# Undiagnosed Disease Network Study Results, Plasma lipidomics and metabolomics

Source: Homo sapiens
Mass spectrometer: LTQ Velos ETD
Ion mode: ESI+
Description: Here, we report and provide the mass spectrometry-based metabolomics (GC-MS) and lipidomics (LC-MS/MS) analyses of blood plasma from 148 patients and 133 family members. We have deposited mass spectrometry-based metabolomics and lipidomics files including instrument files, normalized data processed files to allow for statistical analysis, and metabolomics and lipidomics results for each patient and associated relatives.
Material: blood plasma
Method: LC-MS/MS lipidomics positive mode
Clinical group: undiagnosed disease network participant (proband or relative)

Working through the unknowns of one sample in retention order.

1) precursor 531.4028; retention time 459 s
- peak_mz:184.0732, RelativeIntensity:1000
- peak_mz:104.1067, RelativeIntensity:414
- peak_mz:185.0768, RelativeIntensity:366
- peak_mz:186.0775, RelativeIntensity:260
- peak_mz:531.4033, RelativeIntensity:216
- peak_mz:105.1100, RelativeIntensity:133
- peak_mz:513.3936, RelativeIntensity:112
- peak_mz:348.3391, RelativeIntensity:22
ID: Neutral losses: H2O to 513.3936. Small ions: 104.1067 C5H14NO+. Possible markers: 104.1067 (choline). No confident formula. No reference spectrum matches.

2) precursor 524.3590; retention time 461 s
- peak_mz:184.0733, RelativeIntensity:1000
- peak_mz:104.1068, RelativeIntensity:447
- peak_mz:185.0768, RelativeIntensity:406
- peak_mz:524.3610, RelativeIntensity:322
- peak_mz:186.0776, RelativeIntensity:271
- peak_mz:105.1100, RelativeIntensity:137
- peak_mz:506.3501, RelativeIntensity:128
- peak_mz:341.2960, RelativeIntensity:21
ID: Ion formula C26H53NO7P+; adduct and structure open. Likely class: Glycerophospholipids. What was isolated is the M+2 isotope of that ion. (p = 0.94)

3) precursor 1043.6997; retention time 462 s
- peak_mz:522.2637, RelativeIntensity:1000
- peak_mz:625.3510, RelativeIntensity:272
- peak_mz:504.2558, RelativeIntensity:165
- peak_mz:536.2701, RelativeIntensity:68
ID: Ion formula C52H105N2O14P2+; adduct and structure open. A better scan would help confirm this. Much of the strong signal is not assigned to this ion.

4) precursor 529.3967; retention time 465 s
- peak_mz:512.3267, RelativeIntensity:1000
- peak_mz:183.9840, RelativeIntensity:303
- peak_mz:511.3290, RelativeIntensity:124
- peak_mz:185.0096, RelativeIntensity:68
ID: Best ion formula, uncertain: C32H53N2O4+. A better scan would help confirm this. Much of the strong signal is not assigned to this ion.

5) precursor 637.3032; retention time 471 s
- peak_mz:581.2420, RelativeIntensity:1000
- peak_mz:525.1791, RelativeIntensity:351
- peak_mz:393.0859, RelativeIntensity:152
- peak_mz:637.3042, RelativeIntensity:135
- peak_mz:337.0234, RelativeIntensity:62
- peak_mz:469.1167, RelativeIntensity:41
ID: Best ion formula, uncertain: C33H51O8P2+. Another ion of the same compound would help confirm this. (p = 0.72).
Annotated peaks: m/z 337.0234 C11H15O8P2+ | m/z 393.0859 C15H23O8P2+ | m/z 469.1167 C21H27O8P2+ (loss of C12H24) | m/z 525.1791 C25H35O8P2+ (loss of C8H16) | m/z 581.2420 C29H43O8P2+ (loss of C4H8) | m/z 637.3042 C33H51O8P2+ precursor

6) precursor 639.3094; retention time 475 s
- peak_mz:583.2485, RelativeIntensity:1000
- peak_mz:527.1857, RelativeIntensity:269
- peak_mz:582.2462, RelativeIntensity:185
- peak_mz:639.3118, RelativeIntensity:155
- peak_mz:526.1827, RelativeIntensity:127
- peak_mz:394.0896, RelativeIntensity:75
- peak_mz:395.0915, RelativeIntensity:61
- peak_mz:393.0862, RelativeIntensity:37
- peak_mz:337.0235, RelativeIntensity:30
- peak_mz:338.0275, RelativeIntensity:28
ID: Neutral losses: C4H8 to 583.2485. Ranked ion formulas (unconfirmed): C31H47N2O12+, score 0.15. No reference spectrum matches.

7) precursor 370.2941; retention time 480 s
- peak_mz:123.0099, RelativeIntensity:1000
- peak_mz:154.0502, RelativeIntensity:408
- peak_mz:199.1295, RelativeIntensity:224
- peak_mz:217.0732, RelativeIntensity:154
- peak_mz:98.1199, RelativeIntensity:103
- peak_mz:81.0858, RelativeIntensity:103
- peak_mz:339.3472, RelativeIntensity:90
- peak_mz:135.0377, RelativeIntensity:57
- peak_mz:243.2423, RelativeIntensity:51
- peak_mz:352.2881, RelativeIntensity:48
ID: Best ion formula, uncertain: C21H40NO4+. A better scan would help confirm this. Much of the strong signal is not assigned to this ion.

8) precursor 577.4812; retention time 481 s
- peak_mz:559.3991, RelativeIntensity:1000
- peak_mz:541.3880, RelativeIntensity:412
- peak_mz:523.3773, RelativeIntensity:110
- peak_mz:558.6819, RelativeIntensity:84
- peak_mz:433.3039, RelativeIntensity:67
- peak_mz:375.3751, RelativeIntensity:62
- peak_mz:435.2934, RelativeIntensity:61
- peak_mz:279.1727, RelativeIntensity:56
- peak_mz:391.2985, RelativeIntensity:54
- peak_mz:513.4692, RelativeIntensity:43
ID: Ion formula C36H65O5+; adduct and structure open. A better scan would help confirm this. Much of the strong signal is not assigned to this ion.

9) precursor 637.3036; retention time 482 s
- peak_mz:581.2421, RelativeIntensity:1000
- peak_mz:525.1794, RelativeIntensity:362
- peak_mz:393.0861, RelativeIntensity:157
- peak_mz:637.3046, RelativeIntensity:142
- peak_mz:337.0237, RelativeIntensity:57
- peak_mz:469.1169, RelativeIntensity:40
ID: Best ion formula, uncertain: C33H51O8P2+. Another ion of the same compound would help confirm this. (p = 0.63).
Annotated peaks: m/z 393.0861 C15H23O8P2+ | m/z 469.1169 C21H27O8P2+ (loss of C12H24) | m/z 525.1794 C25H35O8P2+ (loss of C8H16) | m/z 581.2421 C29H43O8P2+ (loss of C4H8) | m/z 637.3046 C33H51O8P2+ precursor

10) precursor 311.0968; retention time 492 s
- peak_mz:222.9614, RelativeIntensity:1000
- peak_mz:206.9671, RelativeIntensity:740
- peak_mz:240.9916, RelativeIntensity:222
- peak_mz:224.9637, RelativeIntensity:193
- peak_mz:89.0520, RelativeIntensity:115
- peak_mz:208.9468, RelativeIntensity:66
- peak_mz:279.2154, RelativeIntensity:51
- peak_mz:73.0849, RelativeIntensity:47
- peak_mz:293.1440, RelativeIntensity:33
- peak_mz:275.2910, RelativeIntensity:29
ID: Likely siloxane background ion. A better scan would help confirm this. (p = 0.93)

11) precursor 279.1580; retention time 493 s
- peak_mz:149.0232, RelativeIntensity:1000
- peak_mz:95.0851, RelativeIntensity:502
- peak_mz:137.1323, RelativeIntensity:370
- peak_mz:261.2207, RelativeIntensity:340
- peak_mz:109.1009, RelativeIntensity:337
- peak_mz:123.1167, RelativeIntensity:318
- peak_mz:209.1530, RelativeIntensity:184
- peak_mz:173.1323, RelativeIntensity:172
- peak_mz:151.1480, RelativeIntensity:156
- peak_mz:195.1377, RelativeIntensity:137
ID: C16H23O4+; most likely C16H22O4 as [M+H]+. No structure assigned. Likely class: Benzene and substituted derivatives. (p = 0.97).
Annotated peaks: m/z 95.0851 C7H11+ (loss of C9H12O4) | m/z 109.1009 C8H13+ (loss of C8H10O4) | m/z 123.1167 C9H15+ (loss of C7H8O4) | m/z 137.1323 C10H17+ (loss of C6H6O4) | m/z 149.0232 C8H5O3+ (loss of C8H18O) | m/z 151.1480 C11H19+ (loss of C5H4O4) | m/z 173.1323 C13H17+ (loss of C3H6O4) | m/z 195.1377 C12H19O2+ (loss of C4H4O2) | m/z 209.1530 C13H21O2+ (loss of C3H2O2)
Structure candidates for C16H22O4 [M+H]+, most likely first: Dibutyl phthalate, CCCCOC(=O)c1ccccc1C(=O)OCCCC: 30% | Diisobutyl phthalate, CC(C)COC(=O)c1ccccc1C(=O)OCC(C)C: 10% | MEHP, CCCCC(CC)COC(=O)c1ccccc1C(=O)O: 4% | not listed: 56%

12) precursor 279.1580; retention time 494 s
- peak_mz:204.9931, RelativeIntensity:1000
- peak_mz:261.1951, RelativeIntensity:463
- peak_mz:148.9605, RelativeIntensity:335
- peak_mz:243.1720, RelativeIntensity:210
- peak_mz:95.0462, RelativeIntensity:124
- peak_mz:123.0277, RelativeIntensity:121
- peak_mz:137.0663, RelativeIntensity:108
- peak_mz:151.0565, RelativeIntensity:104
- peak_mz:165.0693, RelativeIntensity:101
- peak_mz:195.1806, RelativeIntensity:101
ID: Best ion formula, uncertain: C16H23O4+. Much of the strong signal is not assigned to this ion.

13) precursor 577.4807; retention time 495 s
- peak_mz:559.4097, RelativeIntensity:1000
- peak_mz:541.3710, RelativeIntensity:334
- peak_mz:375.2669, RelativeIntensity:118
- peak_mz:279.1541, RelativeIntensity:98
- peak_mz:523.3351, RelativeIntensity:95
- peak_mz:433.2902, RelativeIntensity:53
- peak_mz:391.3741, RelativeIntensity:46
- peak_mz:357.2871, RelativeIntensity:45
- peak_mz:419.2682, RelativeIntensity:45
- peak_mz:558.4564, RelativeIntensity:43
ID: Ion formula C36H65O5+; adduct and structure open. A better scan would help confirm this. Much of the strong signal is not assigned to this ion.

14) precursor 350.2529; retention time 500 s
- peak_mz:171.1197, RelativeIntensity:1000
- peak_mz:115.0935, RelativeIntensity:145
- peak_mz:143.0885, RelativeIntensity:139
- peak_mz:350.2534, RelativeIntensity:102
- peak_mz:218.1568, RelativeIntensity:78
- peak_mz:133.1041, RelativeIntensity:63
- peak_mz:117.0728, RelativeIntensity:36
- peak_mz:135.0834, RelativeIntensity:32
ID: Ranked ion formulas (unconfirmed): C18H40NOS2+, score 0.15. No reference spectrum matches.

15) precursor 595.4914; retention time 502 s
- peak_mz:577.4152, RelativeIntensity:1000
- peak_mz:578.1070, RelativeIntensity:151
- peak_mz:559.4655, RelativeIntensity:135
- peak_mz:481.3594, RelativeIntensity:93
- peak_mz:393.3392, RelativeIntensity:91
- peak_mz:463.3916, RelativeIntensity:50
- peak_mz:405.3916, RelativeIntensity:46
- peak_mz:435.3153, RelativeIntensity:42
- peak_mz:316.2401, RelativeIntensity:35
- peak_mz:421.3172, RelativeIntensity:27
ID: Best ion formula, uncertain: C36H67O6+. A better scan would help confirm this. Much of the strong signal is not assigned to this ion.

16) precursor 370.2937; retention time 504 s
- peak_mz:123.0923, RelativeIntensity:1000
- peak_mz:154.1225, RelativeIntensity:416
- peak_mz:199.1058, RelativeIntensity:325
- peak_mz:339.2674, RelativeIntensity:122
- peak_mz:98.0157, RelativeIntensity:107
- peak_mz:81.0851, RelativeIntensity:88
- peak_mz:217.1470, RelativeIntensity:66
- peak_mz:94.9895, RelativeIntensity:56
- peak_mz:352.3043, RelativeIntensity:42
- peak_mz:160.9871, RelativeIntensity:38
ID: Best ion formula, uncertain: C21H40NO4+. A better scan would help confirm this. Much of the strong signal is not assigned to this ion.

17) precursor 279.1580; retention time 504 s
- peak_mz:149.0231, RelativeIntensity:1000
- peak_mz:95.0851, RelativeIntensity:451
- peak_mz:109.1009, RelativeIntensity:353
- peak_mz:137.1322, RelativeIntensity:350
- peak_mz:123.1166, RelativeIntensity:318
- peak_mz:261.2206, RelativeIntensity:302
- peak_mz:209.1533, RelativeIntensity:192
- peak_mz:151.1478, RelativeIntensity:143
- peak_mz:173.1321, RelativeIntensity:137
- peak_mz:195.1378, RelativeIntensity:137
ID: C16H23O4+; most likely C16H22O4 as [M+H]+. No structure assigned. Likely class: Benzene and substituted derivatives. (p = 0.97).
Annotated peaks: m/z 95.0851 C7H11+ (loss of C9H12O4) | m/z 109.1009 C8H13+ (loss of C8H10O4) | m/z 123.1166 C9H15+ (loss of C7H8O4) | m/z 137.1322 C10H17+ (loss of C6H6O4) | m/z 149.0231 C8H5O3+ (loss of C8H18O) | m/z 151.1478 C11H19+ (loss of C5H4O4) | m/z 173.1321 C13H17+ (loss of C3H6O4) | m/z 195.1378 C12H19O2+ (loss of C4H4O2) | m/z 209.1533 C13H21O2+ (loss of C3H2O2)
Structure candidates for C16H22O4 [M+H]+, most likely first: Dibutyl phthalate, CCCCOC(=O)c1ccccc1C(=O)OCCCC: 30% | Diisobutyl phthalate, CC(C)COC(=O)c1ccccc1C(=O)OCC(C)C: 10% | MEHP, CCCCC(CC)COC(=O)c1ccccc1C(=O)O: 4% | not listed: 56%

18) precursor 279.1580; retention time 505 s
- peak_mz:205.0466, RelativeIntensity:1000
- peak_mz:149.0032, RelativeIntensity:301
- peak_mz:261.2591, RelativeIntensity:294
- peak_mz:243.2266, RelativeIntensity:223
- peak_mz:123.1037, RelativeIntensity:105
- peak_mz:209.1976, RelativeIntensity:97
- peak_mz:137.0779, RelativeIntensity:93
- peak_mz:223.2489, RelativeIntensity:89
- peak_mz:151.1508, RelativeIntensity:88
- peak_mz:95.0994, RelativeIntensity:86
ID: Ion formula C16H23O4+; adduct and structure open. A better scan would help confirm this. Much of the strong signal is not assigned to this ion.

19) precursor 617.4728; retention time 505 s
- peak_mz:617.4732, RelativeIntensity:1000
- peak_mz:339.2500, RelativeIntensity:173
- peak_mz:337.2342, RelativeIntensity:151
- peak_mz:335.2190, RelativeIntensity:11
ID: Best ion formula, uncertain: C36H66NaO6+. (p = 0.68).
Annotated peaks: m/z 335.2190 C18H32NaO4+ | m/z 337.2342 C18H34NaO4+ | m/z 339.2500 C18H36NaO4+ | m/z 617.4732 C36H66NaO6+ precursor

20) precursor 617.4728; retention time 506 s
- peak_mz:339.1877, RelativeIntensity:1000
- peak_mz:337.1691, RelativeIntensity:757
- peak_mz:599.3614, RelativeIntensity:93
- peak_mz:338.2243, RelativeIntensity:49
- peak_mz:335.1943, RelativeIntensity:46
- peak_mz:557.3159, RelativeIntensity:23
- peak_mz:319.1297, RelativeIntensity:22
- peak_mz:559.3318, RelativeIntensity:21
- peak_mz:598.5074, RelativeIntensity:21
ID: Best ion formula, uncertain: C36H66NaO6+. A better scan would help confirm this.

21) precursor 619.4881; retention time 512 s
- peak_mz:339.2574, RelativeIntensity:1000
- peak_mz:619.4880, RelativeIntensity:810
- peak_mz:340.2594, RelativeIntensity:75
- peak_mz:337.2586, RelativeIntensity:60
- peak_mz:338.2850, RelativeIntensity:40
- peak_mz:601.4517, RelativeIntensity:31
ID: Best ion formula, uncertain: C36H68NaO6+. A better scan would help confirm this.

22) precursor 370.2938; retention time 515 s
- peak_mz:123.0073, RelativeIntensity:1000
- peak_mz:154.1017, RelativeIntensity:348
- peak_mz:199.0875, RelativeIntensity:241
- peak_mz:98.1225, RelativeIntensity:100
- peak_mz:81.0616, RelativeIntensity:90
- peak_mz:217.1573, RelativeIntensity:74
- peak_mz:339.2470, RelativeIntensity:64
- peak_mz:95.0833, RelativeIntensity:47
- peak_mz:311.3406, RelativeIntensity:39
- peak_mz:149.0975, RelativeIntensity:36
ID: Best ion formula, uncertain: C21H40NO4+. (p = 0.56)

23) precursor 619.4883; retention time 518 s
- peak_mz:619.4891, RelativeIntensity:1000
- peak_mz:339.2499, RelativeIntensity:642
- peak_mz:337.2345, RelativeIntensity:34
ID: Best ion formula, uncertain: C36H68NaO6+. (p = 0.61).
Annotated peaks: m/z 337.2345 C18H34NaO4+ | m/z 339.2499 C18H36NaO4+ | m/z 619.4891 C36H68NaO6+ precursor

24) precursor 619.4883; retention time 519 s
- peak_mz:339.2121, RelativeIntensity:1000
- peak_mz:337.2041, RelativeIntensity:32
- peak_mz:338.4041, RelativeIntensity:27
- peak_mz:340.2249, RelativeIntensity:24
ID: Best ion formula, uncertain: C36H68NaO6+. A better scan would help confirm this. (p = 0.82).
Annotated peaks: m/z 339.2121 C17H32NaO5+

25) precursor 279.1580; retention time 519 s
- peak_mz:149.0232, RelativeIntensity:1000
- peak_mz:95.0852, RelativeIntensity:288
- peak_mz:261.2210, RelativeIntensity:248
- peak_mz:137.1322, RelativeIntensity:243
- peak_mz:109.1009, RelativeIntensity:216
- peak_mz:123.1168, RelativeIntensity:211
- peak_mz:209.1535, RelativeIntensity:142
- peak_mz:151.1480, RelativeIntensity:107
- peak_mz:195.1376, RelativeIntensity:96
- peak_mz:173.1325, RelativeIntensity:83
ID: C16H23O4+; most likely C16H22O4 as [M+H]+. No structure assigned. Likely class: Benzene and substituted derivatives. (p = 0.98).
Annotated peaks: m/z 95.0852 C7H11+ (loss of C9H12O4) | m/z 109.1009 C8H13+ (loss of C8H10O4) | m/z 123.1168 C9H15+ (loss of C7H8O4) | m/z 137.1322 C10H17+ (loss of C6H6O4) | m/z 149.0232 C8H5O3+ (loss of C8H18O) | m/z 151.1480 C11H19+ (loss of C5H4O4) | m/z 173.1325 C13H17+ (loss of C3H6O4) | m/z 195.1376 C12H19O2+ (loss of C4H4O2) | m/z 209.1535 C13H21O2+ (loss of C3H2O2)
Structure candidates for C16H22O4 [M+H]+, most likely first: Dibutyl phthalate, CCCCOC(=O)c1ccccc1C(=O)OCCCC: 30% | Diisobutyl phthalate, CC(C)COC(=O)c1ccccc1C(=O)OCC(C)C: 10% | MEHP, CCCCC(CC)COC(=O)c1ccccc1C(=O)O: 4% | not listed: 56%

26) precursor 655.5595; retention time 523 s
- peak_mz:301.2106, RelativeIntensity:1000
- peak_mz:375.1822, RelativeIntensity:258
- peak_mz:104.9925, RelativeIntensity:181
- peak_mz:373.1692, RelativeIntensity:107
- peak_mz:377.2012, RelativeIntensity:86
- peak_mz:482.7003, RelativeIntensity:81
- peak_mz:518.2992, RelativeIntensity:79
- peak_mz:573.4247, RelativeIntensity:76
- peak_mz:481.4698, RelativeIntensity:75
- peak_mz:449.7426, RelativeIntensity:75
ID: Best ion formula, uncertain: C38H75N2O6+. A better scan would help confirm this. (p = 0.78).
Annotated peaks: m/z 301.2106 C15H29N2O4+ | m/z 481.4698 C30H61N2O2+ (loss of C8H14O4)

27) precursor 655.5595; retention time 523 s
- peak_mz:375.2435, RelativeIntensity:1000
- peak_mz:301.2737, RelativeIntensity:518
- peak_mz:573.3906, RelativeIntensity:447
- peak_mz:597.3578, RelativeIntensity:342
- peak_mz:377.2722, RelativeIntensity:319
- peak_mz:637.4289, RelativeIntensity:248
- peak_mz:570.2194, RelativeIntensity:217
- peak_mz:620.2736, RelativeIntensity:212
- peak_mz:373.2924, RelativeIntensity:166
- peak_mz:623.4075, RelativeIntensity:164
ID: Best ion formula, uncertain: C38H75N2O6+. A better scan would help confirm this.

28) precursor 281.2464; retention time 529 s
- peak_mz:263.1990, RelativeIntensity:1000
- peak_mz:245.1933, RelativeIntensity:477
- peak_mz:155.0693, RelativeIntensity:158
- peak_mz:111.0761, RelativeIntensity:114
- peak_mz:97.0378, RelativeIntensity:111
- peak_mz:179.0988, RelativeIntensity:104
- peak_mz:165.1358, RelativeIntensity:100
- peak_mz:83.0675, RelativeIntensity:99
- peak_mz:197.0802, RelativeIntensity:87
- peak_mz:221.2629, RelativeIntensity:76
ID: Best ion formula, uncertain: C18H33O2+. Much of the strong signal is not assigned to this ion.

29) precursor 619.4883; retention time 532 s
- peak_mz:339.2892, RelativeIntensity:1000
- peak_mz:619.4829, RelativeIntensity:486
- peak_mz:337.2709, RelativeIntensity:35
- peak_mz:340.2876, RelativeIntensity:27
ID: Best ion formula, uncertain: C36H68NaO6+. A better scan would help confirm this. (p = 0.82).
Annotated peaks: m/z 339.2892 C21H39O3+ | m/z 619.4829 C36H68NaO6+ precursor

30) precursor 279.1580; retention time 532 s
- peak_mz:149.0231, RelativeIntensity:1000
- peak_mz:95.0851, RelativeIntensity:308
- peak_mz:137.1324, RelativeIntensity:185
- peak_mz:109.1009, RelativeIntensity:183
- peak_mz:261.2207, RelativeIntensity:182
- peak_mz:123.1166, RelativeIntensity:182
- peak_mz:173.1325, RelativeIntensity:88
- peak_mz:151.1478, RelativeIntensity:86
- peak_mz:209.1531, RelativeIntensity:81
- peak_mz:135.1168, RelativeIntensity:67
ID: C16H23O4+; most likely C16H22O4 as [M+H]+. No structure assigned. Likely class: Benzene and substituted derivatives. (p = 0.98).
Annotated peaks: m/z 95.0851 C7H11+ (loss of C9H12O4) | m/z 109.1009 C8H13+ (loss of C8H10O4) | m/z 123.1166 C9H15+ (loss of C7H8O4) | m/z 135.1168 C10H15+ (loss of C6H8O4) | m/z 137.1324 C10H17+ (loss of C6H6O4) | m/z 149.0231 C8H5O3+ (loss of C8H18O) | m/z 151.1478 C11H19+ (loss of C5H4O4) | m/z 173.1325 C13H17+ (loss of C3H6O4) | m/z 209.1531 C13H21O2+ (loss of C3H2O2)
Structure candidates for C16H22O4 [M+H]+, most likely first: Dibutyl phthalate, CCCCOC(=O)c1ccccc1C(=O)OCCCC: 30% | Diisobutyl phthalate, CC(C)COC(=O)c1ccccc1C(=O)OCC(C)C: 10% | MEHP, CCCCC(CC)COC(=O)c1ccccc1C(=O)O: 4% | not listed: 56%

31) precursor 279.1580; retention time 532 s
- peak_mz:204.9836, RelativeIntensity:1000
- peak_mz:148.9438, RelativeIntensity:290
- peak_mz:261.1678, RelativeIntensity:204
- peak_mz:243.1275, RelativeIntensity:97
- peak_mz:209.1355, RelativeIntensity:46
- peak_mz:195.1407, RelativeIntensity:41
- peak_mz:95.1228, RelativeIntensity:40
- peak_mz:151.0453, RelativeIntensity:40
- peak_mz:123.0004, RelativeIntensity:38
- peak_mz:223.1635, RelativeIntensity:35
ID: Ion formula C16H23O4+; adduct and structure open. A better scan would help confirm this. Much of the strong signal is not assigned to this ion.

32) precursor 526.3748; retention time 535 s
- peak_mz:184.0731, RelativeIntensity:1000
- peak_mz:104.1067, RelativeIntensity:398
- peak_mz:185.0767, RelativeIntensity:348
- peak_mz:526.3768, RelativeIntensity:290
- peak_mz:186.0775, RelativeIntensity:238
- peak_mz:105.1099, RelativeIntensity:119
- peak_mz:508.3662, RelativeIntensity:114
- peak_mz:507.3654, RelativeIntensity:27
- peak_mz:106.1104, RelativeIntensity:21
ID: Ion formula C26H55NO7P+; adduct and structure open. What was isolated is the M+2 isotope of that ion. (p = 0.93)

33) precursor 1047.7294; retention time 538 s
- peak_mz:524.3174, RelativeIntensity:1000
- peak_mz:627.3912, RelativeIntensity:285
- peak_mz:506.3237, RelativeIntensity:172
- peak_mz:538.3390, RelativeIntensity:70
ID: Ion formula C52H109N2O14P2+; adduct and structure open. A better scan would help confirm this. Much of the strong signal is not assigned to this ion.

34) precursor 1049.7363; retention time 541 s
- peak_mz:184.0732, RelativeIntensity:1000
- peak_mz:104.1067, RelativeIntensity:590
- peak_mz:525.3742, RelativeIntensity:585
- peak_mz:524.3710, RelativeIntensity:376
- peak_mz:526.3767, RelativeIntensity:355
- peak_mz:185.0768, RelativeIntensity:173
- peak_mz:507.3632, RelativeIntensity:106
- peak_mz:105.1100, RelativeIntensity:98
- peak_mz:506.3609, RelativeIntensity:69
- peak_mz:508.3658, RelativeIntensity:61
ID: Ion formula C52H109N2O14P2+; adduct and structure open. What was isolated is the M+2 isotope of that ion. (p = 0.91)
